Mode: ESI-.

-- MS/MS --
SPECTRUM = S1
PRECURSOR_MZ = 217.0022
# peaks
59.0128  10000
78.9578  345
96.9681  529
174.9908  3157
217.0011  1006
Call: Mass differences fit C2H2O to 174.9908. Tentative formulas, best first: C4H11O6P2-, score 0.83. If right, neutral C4H12O6P2, [M-H]-. Under C4H11O6P2-: fragments: 174.9908 C2H9O5P2-, 59.0128 C2H3O2-.

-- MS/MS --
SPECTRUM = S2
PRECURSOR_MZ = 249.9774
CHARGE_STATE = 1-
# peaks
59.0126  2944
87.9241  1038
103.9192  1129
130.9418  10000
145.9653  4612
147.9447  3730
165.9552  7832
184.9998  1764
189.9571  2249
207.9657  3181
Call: Reads as inorganic or metal-containing ion. Confidence 0.80.

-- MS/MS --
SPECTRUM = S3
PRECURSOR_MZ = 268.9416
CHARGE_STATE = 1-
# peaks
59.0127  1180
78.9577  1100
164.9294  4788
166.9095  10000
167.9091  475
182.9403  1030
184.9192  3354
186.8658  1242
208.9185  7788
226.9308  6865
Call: Reads as inorganic or metal-containing ion. Confidence 0.80.

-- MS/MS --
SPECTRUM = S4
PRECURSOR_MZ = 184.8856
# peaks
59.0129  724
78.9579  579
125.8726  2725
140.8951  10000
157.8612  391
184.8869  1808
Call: Reads as inorganic or metal-containing ion. Confidence 0.80.

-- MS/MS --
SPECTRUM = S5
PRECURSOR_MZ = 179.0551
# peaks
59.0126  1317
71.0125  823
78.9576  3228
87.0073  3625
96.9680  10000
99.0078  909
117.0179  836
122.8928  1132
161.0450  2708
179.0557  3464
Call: The ion is C6H11O6-. Much of the strong signal is not assigned to this ion.

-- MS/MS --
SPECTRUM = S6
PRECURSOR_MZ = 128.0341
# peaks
57.0336  54 (C3H5O-)
82.0287  234 (C4H4NO-)
83.0494  61
84.0438  93 (C4H6NO-)
85.0284  156 (C4H5O2-)
85.0646  73
101.0232  58 (C4H5O3-)
128.0346  10000 (precursor)
Call: The ion is C5H6NO3-. This scan alone may not settle the call. Confidence 0.94.

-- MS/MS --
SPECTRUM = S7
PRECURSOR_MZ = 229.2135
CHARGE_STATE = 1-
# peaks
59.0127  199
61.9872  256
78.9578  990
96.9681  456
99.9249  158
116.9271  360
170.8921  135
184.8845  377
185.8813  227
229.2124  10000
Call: Unassigned.

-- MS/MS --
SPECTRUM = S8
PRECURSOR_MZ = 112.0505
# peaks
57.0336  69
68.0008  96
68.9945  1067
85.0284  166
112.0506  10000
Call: Ion formula probably C4H6N3O-.

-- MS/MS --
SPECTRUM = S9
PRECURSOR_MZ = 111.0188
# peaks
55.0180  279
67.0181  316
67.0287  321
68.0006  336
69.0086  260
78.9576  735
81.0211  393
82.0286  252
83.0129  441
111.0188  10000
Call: Likely formula C4H4N2O2 ([M-H]-, ion C4H3N2O2-).

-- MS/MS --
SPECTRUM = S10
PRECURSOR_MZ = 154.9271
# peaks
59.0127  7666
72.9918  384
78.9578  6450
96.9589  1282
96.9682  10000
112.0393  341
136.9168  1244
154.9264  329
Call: Mass differences fit H2O to 136.9168.

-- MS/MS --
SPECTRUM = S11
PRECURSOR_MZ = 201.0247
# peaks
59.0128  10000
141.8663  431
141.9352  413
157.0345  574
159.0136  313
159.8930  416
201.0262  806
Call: Tentative formulas, best first: C5H5N4O5-, score 0.22.

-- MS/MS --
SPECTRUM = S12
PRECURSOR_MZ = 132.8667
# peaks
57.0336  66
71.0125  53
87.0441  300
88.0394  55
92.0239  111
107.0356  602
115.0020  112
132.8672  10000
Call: No annotation.

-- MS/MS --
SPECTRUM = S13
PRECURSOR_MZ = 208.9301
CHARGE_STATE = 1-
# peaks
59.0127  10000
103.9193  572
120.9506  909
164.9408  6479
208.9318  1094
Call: Reads as inorganic or metal-containing ion. Confidence 0.80.

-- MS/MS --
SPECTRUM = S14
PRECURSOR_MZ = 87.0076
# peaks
59.0127  724 (C2H3O2-)
59.9843  182
71.0125  290
72.9918  205 (C2HO3-)
87.0075  10000 (precursor)
Call: Ion formula probably C3H3O3-. Another ion of the same compound would help confirm this. Confidence 0.83.

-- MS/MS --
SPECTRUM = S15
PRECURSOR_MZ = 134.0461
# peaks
65.0135  267 (C3HN2-)
92.0238  6436 (C4H2N3-)
107.0356  1516 (C4H3N4-)
107.0480  506
134.0457  10000 (precursor)
Call: [M-H]- of C5H5N5; best candidate, uncertain: Adenine, Nc1nc[nH]c2ncnc1-2. This scan alone may not settle the call. Confidence 0.63.
Ranked candidates for C5H5N5 [M-H]-: Adenine, Nc1nc[nH]c2ncnc1-2, p=0.63 | none of these, p=0.37

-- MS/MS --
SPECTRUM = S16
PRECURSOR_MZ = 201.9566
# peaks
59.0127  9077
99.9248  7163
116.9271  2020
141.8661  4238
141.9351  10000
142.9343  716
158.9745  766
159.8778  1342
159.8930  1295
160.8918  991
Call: Reads as inorganic or metal-containing ion. Confidence 0.80.

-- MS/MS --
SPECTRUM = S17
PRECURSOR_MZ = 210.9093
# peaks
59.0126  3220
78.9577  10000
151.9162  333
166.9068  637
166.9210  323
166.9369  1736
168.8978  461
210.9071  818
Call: Reads as inorganic or metal-containing ion. Confidence 0.80.

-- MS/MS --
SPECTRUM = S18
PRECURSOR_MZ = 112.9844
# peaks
57.0336  471
68.9945  10000 (CF3-)
69.0330  390
85.0284  1607
112.9851  545 (precursor)
Call: [M-H]- of C2HF3O2, probably Trifluoroacetic acid, O=C(O)C(F)(F)F. Likely class: Carboxylic acids and derivatives. This scan alone may not settle the call. Confidence 0.75.
Ranked candidates for C2HF3O2 [M-H]-: Trifluoroacetic acid, O=C(O)C(F)(F)F, p=0.75 | none of these, p=0.25

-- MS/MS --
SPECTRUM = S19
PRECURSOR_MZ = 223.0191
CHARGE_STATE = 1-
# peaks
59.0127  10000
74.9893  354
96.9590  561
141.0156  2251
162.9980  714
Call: Probably not a sample metabolite as such: salt cluster ion, C6H9O6Na2-. Confidence 0.97.

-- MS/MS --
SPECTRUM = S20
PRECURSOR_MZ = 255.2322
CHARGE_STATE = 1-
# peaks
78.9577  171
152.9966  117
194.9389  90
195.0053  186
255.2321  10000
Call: Ion formula probably C16H31O2-.

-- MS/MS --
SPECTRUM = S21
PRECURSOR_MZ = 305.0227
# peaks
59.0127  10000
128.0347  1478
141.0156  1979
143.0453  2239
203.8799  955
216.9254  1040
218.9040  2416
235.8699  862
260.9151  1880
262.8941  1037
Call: Fragments with one fitting formula: 59.0127 C2H3O2-. Tentative formulas, best first: C13H9N2O5S-, score 0.15.

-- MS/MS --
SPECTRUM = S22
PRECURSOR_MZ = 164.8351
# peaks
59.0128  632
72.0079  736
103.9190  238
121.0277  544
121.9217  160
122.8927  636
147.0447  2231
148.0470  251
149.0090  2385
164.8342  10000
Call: Unknown.

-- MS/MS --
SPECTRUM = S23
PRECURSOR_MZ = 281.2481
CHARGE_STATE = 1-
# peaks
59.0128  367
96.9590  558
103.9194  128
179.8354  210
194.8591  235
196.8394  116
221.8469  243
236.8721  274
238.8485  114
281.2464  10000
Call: The ion is C18H33O2-. This scan alone may not settle the call.

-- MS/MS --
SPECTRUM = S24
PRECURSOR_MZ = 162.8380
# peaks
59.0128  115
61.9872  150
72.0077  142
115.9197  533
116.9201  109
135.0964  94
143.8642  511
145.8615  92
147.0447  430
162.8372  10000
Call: Unassigned.

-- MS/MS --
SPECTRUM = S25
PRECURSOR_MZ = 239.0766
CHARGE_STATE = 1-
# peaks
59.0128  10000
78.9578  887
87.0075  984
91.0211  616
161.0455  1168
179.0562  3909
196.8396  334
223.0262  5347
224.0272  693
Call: The ion is C8H15O8-.

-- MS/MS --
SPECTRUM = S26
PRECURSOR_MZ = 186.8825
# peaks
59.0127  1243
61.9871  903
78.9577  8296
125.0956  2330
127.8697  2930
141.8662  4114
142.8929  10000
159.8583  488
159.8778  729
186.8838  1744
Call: Reads as inorganic or metal-containing ion. Confidence 0.80.

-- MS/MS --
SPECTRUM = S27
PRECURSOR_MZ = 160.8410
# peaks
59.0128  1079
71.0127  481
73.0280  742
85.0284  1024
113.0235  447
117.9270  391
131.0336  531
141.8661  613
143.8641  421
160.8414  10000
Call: Not annotated.

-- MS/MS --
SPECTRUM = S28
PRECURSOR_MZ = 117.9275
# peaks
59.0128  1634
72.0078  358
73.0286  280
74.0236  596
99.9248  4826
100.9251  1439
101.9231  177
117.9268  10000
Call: Reads as inorganic or metal-containing ion. Confidence 0.80.

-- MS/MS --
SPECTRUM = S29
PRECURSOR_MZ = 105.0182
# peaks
59.0127  1669 (C2H3O2-)
72.0077  432
72.9918  3494 (C2HO3-)
74.0236  745
75.0075  2996 (C2H3O3-)
87.9240  701
105.0185  10000 (precursor)
Call: Ion formula probably C3H5O4-. Confidence 0.85.

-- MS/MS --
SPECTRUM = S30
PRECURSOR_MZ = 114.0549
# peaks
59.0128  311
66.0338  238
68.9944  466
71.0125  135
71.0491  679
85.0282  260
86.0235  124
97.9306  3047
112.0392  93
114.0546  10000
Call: Likely formula C5H9NO2 ([M-H]-, ion C5H8NO2-).

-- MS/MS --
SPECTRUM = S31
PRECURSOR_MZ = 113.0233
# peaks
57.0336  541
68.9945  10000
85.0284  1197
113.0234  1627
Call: Likely formula C5H6O3 ([M-H]-, ion C5H5O3-).

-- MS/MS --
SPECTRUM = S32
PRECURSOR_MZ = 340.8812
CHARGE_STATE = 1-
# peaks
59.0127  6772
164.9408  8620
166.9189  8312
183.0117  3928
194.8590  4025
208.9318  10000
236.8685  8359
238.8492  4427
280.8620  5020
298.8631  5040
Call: Reads as inorganic or metal-containing ion. This scan alone may not settle the call. Confidence 0.77.

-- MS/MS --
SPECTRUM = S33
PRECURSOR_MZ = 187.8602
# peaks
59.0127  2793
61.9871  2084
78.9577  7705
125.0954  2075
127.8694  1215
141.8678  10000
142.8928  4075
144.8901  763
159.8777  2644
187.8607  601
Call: Reads as inorganic or metal-containing ion. Confidence 0.80.

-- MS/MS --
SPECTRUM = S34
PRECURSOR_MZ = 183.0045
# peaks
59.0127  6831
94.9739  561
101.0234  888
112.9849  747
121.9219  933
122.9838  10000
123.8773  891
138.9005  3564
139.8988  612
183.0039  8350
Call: Mass differences fit C2H4O2 to 122.9838. Fragments with one fitting formula: 101.0234 C4H5O3-, 59.0127 C2H3O2-.

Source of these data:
Organism listed for the study: Rattus norvegicus
Acquired on: Thermo Q Exactive HF-X Orbitrap
Method: negative ion mode, reversed phase HSS T3
Sample metadata: chromatography: Reversed phase; ACQUITY UPLC HSS T3 (100 x 2.1mm,1.8um); material: Rat H9C2 cell line
Project: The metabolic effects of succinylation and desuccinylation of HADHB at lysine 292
